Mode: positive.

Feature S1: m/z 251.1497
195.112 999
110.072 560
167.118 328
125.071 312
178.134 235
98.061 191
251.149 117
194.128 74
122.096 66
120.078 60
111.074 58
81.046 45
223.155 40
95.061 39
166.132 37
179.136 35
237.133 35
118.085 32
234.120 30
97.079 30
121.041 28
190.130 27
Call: C12H19N4O2+; most likely C12H18N4O2 as [M+H]+. No structure assigned. Likely class: Carboxylic acids and derivatives. Estimated probability 0.84. Elutes at 0.3 min.
Annotated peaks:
- 81.046 C4H5N2+
- 98.061 C5H8NO+
- 110.072 C5H8N3+
- 120.078 C3H10N3O2+
- 122.096 C8H12N+
- 125.071 C6H9N2O+
- 167.118 C9H15N2O+ (loss of C3H4N2O)
- 178.134 C10H16N3+ (loss of C2H3NO2)
- 194.128 C10H16N3O+ (loss of C2H3NO)
- 195.112 C10H15N2O2+ (loss of C2H4N2)
- 223.155 C11H19N4O+ (loss of CO)
- 251.149 C12H19N4O2+ precursor
Chance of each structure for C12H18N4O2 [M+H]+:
- Cyclo(histidyl-leucyl), CC(C)CC1NC(=O)C(Cc2cnc[nH]2)NC1=O (0.37)
- not listed (0.63)

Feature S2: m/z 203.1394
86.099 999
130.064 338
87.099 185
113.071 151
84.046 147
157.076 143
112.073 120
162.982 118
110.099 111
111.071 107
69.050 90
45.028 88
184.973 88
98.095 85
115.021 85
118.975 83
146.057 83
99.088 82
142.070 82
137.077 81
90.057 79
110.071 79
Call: Tentative composition C9H19N2O3+. A better scan would help confirm this. Some main peaks are unassigned, so the spectrum may be mixed. Elutes at 0.4 min.

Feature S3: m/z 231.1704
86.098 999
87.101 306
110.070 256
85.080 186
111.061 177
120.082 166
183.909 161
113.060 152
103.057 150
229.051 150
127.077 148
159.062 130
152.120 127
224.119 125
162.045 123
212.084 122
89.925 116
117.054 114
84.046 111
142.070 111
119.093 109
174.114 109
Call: Tentative composition C11H23N2O3+. A better scan would help confirm this. Elutes at 0.5 min.

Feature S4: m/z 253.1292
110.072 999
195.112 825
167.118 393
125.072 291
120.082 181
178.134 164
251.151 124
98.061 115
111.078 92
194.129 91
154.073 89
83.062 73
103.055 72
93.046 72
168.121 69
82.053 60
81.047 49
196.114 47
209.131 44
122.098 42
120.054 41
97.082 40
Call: C11H17N4O3+; most likely C11H16N4O3 as [M+H]+. No structure assigned. Likely class: Carboxylic acids and derivatives. A better scan would help confirm this. Estimated probability 0.77. Elutes at 0.5 min.
Annotated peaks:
- 81.047 C4H5N2+
- 83.062 C4H7N2+
- 93.046 C5H5N2+
- 98.061 C5H8NO+
- 103.055 C8H7+
- 110.072 C5H8N3+
- 120.054 C6H6N3+
- 120.082 C8H10N+
- 122.098 C8H12N+
- 125.072 C6H9N2O+
- 167.118 C9H15N2O+ (loss of C2H2N2O2)
- 178.134 C10H16N3+ (loss of CHNO3)
- 194.129 C10H16N3O+ (loss of CHNO2)
- 195.112 C10H15N2O2+ (loss of CH2N2O)
Chance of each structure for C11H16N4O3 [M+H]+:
- Histidylproline, NC(Cc1c[nH]cn1)C(=O)N1CCCC1C(=O)O (0.08)
- Pro-His, O=C(O)C(Cc1cnc[nH]1)NC(=O)C1CCCN1 (0.03)
- not listed (0.89)

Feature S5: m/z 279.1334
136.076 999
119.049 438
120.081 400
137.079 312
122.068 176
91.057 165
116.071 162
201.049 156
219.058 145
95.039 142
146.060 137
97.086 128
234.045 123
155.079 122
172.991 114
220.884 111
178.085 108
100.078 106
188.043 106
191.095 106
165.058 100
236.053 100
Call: Likely tyrosyl-proline, NC(Cc1ccc(O)cc1)C(=O)N1CCCC1C(=O)O or a close isomer (C14H18N2O4, [M+H]+). Likely class: Carboxylic acids and derivatives. A better scan would help confirm this. Estimated probability 0.89. Elutes at 0.5 min.
Annotated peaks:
- 116.071 C5H10NO2+
- 119.049 C8H7O+
- 120.081 C8H10N+
- 136.076 C8H10NO+
- 146.060 C9H8NO+
- 178.085 C10H12NO2+
Chance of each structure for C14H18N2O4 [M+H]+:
- tyrosyl-proline, NC(Cc1ccc(O)cc1)C(=O)N1CCCC1C(=O)O (0.89)
- not listed (0.11)

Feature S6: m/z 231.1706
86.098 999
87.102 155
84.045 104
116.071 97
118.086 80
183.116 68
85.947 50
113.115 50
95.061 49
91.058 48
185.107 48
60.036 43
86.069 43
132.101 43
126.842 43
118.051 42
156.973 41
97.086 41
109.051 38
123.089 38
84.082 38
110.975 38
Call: C11H23N2O3+; most likely C11H22N2O3 as [M+H]+. No structure assigned. Likely class: Carboxylic acids and derivatives. Estimated probability 0.90. Elutes at 0.7 min.
Annotated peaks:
- 84.045 C4H6NO+
- 86.098 C5H12N+
- 95.061 C5H7N2+
- 116.071 C5H10NO2+
- 118.051 C4H8NO3+
- 118.086 C5H12NO2+
- 132.101 C6H14NO2+ (loss of C5H9NO)

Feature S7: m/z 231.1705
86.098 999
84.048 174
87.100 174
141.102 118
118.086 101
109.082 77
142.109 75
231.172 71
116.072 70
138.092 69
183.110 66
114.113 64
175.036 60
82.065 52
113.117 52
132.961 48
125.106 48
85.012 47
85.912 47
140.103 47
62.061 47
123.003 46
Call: C11H23N2O3+; most likely C11H22N2O3 as [M+H]+. No structure assigned. Likely class: Carboxylic acids and derivatives. Estimated probability 0.82. Elutes at 0.7 min.
Annotated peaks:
- 62.061 C2H8NO+
- 82.065 C5H8N+
- 86.098 C5H12N+
- 116.072 C5H10NO2+
- 118.086 C5H12NO2+
- 125.106 C7H13N2+
- 138.092 C8H12NO+ (loss of C3H11NO2)
- 141.102 C7H13N2O+ (loss of C4H10O2)
- 231.172 C11H23N2O3+ precursor

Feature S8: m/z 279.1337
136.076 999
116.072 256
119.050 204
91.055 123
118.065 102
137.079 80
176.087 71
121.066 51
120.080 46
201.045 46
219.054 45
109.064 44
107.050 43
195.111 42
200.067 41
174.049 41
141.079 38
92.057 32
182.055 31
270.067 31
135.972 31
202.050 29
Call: Likely tyrosyl-proline, NC(Cc1ccc(O)cc1)C(=O)N1CCCC1C(=O)O or a close isomer (C14H18N2O4, [M+H]+). Likely class: Carboxylic acids and derivatives. Estimated probability 0.90. Elutes at 0.7 min.
Annotated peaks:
- 91.055 C7H7+
- 107.050 C7H7O+
- 109.064 C7H9O+
- 116.072 C5H10NO2+
- 118.065 C8H8N+
- 119.050 C8H7O+
- 120.080 C8H10N+
- 121.066 C8H9O+
- 136.076 C8H10NO+
Chance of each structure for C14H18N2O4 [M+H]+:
- tyrosyl-proline, NC(Cc1ccc(O)cc1)C(=O)N1CCCC1C(=O)O (0.90)
- not listed (0.10)

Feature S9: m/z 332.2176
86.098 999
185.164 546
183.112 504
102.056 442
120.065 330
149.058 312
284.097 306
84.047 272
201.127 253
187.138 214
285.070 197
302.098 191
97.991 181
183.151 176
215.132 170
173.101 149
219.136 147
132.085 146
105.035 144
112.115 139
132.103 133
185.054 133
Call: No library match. Ranked ion formulas (unconfirmed): C15H30N3O5+ (score 0.79, explains 71%). Top candidate: [M+H]+ of C15H29N3O5. Under C15H30N3O5+: fragment formulas: 219.136 C9H19N2O4+, 185.164 C10H21N2O+, 183.151 C10H19N2O+, 183.112 C9H15N2O2+, 132.103 C6H14NO2+, 120.065 C4H10NO3+, 105.035 C7H5O+, 102.056 C4H8NO2+, 86.098 C5H12N+, 84.047 C4H6NO+. Elutes at 0.8 min.

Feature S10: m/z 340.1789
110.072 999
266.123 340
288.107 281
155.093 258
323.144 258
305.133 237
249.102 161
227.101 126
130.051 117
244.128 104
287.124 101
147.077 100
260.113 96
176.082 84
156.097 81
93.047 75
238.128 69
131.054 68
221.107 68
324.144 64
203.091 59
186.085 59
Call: Reads as metal adduct ion. Estimated probability 0.62. Elutes at 0.9 min.

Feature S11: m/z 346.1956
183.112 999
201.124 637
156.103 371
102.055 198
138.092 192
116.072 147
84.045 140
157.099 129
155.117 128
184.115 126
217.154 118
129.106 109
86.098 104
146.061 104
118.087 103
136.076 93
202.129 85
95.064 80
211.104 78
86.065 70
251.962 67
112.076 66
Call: C15H28N3O6+; most likely C15H27N3O6 as [M+H]+. No structure assigned. Estimated probability 0.79. Elutes at 1.0 min.
Annotated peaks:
- 84.045 C4H6NO+
- 86.098 C5H12N+
- 102.055 C4H8NO2+
- 112.076 C6H10NO+
- 116.072 C5H10NO2+
- 118.087 C5H12NO2+
- 136.076 C8H10NO+
- 138.092 C8H12NO+
- 146.061 C9H8NO+
- 155.117 C8H15N2O+
- 156.103 C8H14NO2+
- 157.099 C7H13N2O2+
- 183.112 C9H15N2O2+
- 201.124 C9H17N2O3+
- 217.154 C10H21N2O3+
Chance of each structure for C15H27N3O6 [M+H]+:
- Glu-Val-Val, CC(C)C(NC(=O)C(NC(=O)C(N)CCC(=O)O)C(C)C)C(=O)O (0.47)
- not listed (0.53)

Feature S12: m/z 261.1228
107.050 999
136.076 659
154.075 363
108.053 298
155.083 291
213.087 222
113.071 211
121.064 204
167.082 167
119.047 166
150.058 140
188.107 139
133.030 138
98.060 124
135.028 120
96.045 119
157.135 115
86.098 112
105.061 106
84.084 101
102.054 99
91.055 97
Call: Likely cyclo(tyrosyl-prolyl), O=C1NC(Cc2ccc(O)cc2)C(=O)N2CCCC12 or a close isomer (C14H16N2O3, [M+H]+). Likely class: Carboxylic acids and derivatives. Estimated probability 0.78. Elutes at 1.0 min.
Annotated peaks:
- 86.098 C5H12N+
- 91.055 C7H7+
- 96.045 C5H6NO+
- 98.060 C5H8NO+
- 102.054 C4H8NO2+
- 107.050 C7H7O+
- 113.071 C5H9N2O+
- 119.047 C3H7N2O3+
- 121.064 C8H9O+
- 133.030 C8H5O2+
- 136.076 C8H10NO+
- 155.083 C7H11N2O2+
- 167.082 C8H11N2O2+ (loss of C6H6O)
- 188.107 C12H14NO+ (loss of C2H3NO2)
Chance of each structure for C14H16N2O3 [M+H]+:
- cyclo(tyrosyl-prolyl), O=C1NC(Cc2ccc(O)cc2)C(=O)N2CCCC12 (0.78)
- O=C1NC2CCCN(C2=O)C1Cc1ccc(O)cc1 (0.06)
- not listed (0.16)

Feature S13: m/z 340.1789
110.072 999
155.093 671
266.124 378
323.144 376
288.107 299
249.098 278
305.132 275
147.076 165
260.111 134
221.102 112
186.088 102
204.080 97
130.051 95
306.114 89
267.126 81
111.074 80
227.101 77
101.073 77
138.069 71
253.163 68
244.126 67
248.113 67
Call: Reads as metal adduct ion. Estimated probability 0.62. Elutes at 1.0 min.

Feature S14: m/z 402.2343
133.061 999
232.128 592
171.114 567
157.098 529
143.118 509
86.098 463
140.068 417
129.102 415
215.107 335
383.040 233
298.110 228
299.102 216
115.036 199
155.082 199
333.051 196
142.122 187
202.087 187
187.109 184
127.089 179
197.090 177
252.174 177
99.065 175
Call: C17H32N5O6+; most likely C17H31N5O6 as [M+H]+. No structure assigned. A better scan would help confirm this. Estimated probability 0.89. Elutes at 1.1 min.
Annotated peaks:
- 86.098 C5H12N+
- 127.089 C6H11N2O+
- 129.102 C6H13N2O+
- 133.061 C4H9N2O3+
- 142.122 C8H16NO+
- 143.118 C7H15N2O+
- 155.082 C7H11N2O2+
- 157.098 C7H13N2O2+
- 171.114 C8H15N2O2+
- 187.109 C8H15N2O3+
- 197.090 C4H13N4O5+
- 202.087 C12H12NO2+
- 215.107 C14H15O2+
- 232.128 C9H18N3O4+
- 252.174 C13H22N3O2+

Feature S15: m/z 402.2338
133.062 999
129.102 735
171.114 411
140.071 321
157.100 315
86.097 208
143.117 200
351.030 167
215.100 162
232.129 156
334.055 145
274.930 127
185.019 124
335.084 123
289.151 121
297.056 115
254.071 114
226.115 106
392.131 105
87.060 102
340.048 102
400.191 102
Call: C17H32N5O6+; most likely C17H31N5O6 as [M+H]+. No structure assigned. A better scan would help confirm this. Estimated probability 0.91. Elutes at 1.1 min.
Annotated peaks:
- 86.097 C5H12N+
- 129.102 C6H13N2O+
- 133.062 C4H9N2O3+
- 140.071 C7H10NO2+
- 157.100 C7H13N2O2+
- 171.114 C8H15N2O2+
- 215.100 C4H15N4O6+
- 226.115 C5H16N5O5+
- 232.129 C9H18N3O4+
- 289.151 C11H21N4O5+

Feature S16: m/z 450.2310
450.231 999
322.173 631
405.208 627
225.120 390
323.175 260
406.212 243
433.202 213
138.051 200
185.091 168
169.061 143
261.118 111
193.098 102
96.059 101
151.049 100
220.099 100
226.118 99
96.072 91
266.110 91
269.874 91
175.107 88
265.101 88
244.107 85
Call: C19H33N5NaO6+; most likely C19H33N5O6 as [M+Na]+. No structure assigned. Likely class: Polypeptides. A better scan would help confirm this. Estimated probability 0.92. Elutes at 1.1 min.
Annotated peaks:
- 175.107 C7H15N2O3+
- 220.099 C12H14NO3+
- 405.208 C18H30N4NaO5+ (loss of CH3NO)
- 450.231 C19H33N5NaO6+ precursor
Chance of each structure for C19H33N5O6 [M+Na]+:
- CC(C)CC(NC(=O)C(C)N)C(=O)N1CCCC1C(=O)NC(CCC(N)=O)C(=O)O (in silico) (0.12)
- CCC(C)C(NC(=O)C(C)N)C(=O)N1CCCC1C(=O)NC(CCC(N)=O)C(=O)O (in silico) (0.04)
- not listed (0.84)

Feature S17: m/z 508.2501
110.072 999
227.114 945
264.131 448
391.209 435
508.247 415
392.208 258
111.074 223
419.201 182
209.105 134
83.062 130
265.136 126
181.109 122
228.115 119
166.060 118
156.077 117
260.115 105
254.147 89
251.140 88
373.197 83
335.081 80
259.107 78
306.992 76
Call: C22H34N7O7+; most likely C22H33N7O7 as [M+H]+. No structure assigned. Likely class: Polypeptides. A better scan would help confirm this. Estimated probability 0.87. Elutes at 1.2 min.
Annotated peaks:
- 83.062 C4H7N2+
- 110.072 C5H8N3+
- 156.077 C6H10N3O2+
- 251.140 C13H19N2O3+
- 254.147 C7H20N5O5+
- 264.131 C8H18N5O5+
- 391.209 C18H27N6O4+
- 419.201 C19H27N6O5+ (loss of C3H7NO2)
- 508.247 C22H34N7O7+ precursor
Chance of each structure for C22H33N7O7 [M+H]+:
- CC(C)CC(NC(=O)CNC(=O)C1CCC(=O)N1)C(=O)NC(Cc1cnc[nH]1)C(=O)NC(C)C(=O)O (in silico) (0.06)
- CCC(C)C(NC(=O)CNC(=O)C1CCC(=O)N1)C(=O)NC(Cc1cnc[nH]1)C(=O)NC(C)C(=O)O (in silico) (0.04)
- not listed (0.90)

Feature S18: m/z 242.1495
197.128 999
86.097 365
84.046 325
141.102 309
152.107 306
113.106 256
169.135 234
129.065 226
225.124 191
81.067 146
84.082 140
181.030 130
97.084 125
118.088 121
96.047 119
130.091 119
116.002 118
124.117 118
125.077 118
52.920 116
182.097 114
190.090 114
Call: Tentative composition C11H20N3O3+. Estimated probability 0.57. Elutes at 1.2 min.
Annotated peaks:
- 84.046 C4H6NO+
- 84.082 C5H10N+
- 86.097 C5H12N+
- 118.088 C5H12NO2+
- 129.065 C5H9N2O2+
- 141.102 C7H13N2O+
- 152.107 C9H14NO+ (loss of C2H6N2O2)
- 169.135 C9H17N2O+ (loss of C2H3NO2)
- 197.128 C10H17N2O2+ (loss of CH3NO)
- 225.124 C11H17N2O3+ (loss of NH3)
Chance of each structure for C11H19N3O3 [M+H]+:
- CC(C)CC1NC(=O)C(CCC(N)=O)NC1=O (0.38)
- not listed (0.62)

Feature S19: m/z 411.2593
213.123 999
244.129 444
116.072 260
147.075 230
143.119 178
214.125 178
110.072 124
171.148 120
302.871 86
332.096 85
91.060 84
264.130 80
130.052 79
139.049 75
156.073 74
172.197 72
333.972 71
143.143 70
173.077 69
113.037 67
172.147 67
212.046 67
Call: [M+H]+ of C20H34N4O5; a weak lead is CC(C)C(N)C(=O)NC(C(=O)N1CCCC1C(=O)N1CCCC1C(=O)O)C(C)C or something close to it. Likely class: Polypeptides. A better scan would help confirm this. Estimated probability 0.64. Elutes at 1.2 min.
Annotated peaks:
- 110.072 C5H8N3+
- 113.037 C4H5N2O2+
- 116.072 C5H10NO2+
- 130.052 C5H8NO3+
- 143.119 C7H15N2O+
- 143.143 C9H19O+
- 147.075 C5H11N2O3+
- 171.148 C9H19N2O+
- 212.046 C11H6N3O2+
- 213.123 C10H17N2O3+
- 244.129 C10H18N3O4+
Chance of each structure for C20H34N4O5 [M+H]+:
- CC(C)C(N)C(=O)NC(C(=O)N1CCCC1C(=O)N1CCCC1C(=O)O)C(C)C (0.64)
- not listed (0.36)

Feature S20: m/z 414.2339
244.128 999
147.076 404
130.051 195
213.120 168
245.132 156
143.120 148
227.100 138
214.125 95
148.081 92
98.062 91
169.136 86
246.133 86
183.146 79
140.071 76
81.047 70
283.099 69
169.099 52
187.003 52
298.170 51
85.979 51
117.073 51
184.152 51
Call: C18H32N5O6+; most likely C18H31N5O6 as [M+H]+. No structure assigned. Likely class: Polypeptides. A better scan would help confirm this. Estimated probability 0.92. Elutes at 1.2 min.
Annotated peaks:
- 98.062 C5H8NO+
- 130.051 C5H8NO3+
- 140.071 C7H10NO2+
- 143.120 C7H15N2O+
- 169.099 C8H13N2O2+
- 169.136 C9H17N2O+
- 213.120 C5H17N4O5+
- 214.125 C14H16NO+
- 227.100 C5H15N4O6+
Chance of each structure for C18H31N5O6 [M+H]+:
- CCC(C)C(NC(=O)CN)C(=O)N1CCCC1C(=O)NC(CCC(N)=O)C(=O)O (in silico) (0.10)
- CC(C)CC(NC(=O)CN)C(=O)N1CCCC1C(=O)NC(CCC(N)=O)C(=O)O (in silico) (0.09)
- not listed (0.81)

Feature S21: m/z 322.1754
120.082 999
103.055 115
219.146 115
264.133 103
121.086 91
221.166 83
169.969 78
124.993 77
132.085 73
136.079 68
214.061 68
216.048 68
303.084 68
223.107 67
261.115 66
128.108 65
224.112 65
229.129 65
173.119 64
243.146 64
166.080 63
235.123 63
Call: Tentative composition C16H24N3O4+. Estimated probability 0.58. Elutes at 1.2 min.
Annotated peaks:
- 103.055 C8H7+
- 120.082 C8H10N+
- 128.108 C7H14NO+
- 173.119 C9H17O3+
- 221.166 C13H21N2O+
- 223.107 C11H15N2O3+ (loss of C5H9NO)
- 261.115 C15H17O4+ (loss of CH7N3)
- 264.133 C13H18N3O3+ (loss of C3H6O)
Chance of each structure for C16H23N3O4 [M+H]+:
- Phe-Val-Gly, CC(C)C(NC(=O)C(N)Cc1ccccc1)C(=O)NCC(=O)O (0.06)
- Phe-Gly-Val, CC(C)C(NC(=O)CNC(=O)C(N)Cc1ccccc1)C(=O)O (0.04)
- Val-Phe-Gly, CC(C)C(N)C(=O)NC(Cc1ccccc1)C(=O)NCC(=O)O (0.03)
- not listed (0.87)

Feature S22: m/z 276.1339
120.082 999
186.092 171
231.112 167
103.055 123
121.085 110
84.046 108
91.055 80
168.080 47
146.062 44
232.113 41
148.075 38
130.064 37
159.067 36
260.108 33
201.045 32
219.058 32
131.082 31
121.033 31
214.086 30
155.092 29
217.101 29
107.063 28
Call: [M+H]+ of C14H17N3O3; a weak lead is Cyclo(S-Phe-S-Gln), NC(=O)CCC1NC(=O)C(Cc2ccccc2)NC1=O or something close to it. Likely class: Carboxylic acids and derivatives. Estimated probability 0.62. Elutes at 1.2 min.
Annotated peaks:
- 84.046 C4H6NO+
- 91.055 C7H7+
- 103.055 C8H7+
- 120.082 C8H10N+
- 146.062 C9H8NO+
- 168.080 C12H10N+
- 186.092 C12H12NO+ (loss of C2H6N2O2)
- 231.112 C13H15N2O2+ (loss of CH3NO)
Chance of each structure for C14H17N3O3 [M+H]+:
- Cyclo(S-Phe-S-Gln), NC(=O)CCC1NC(=O)C(Cc2ccccc2)NC1=O (0.62)
- not listed (0.38)

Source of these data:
Species: Staphylococcus aureus
Mass spectrometer: maxis
Preparation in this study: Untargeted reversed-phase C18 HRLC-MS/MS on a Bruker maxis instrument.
Sample metadata: medium: CA-MHB
Study: UCSD U01 iARM Preliminary Metabolomics Untargeted RP-C18
